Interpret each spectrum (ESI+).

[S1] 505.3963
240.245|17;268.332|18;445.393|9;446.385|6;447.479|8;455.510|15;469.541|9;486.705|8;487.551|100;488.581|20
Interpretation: Ion formula probably C30H53N2O4+. This scan alone may not settle the call. Eluted at 3608 s.

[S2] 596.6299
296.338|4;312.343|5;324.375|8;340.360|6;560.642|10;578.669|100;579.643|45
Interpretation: Ion formula probably C39H82NO2+. This scan alone may not settle the call. Eluted at 3600 s.

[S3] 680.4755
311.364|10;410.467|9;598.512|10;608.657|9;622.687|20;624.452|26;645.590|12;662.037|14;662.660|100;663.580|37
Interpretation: Ion formula probably C42H67NO4P+. Another ion of the same compound would help confirm this. Eluted at 3594 s.

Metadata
Source: Homo sapiens
Instrument: LTQ Orbitrap Velos
Study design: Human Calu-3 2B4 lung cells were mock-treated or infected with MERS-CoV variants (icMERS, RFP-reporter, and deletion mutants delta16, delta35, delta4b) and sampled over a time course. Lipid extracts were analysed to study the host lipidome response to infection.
Sample: time: 18 hours; material: Calu-3 2B4 cells; method: lipidomics, positive mode; treatment: MERS-CoV expressing RFP infection
Project: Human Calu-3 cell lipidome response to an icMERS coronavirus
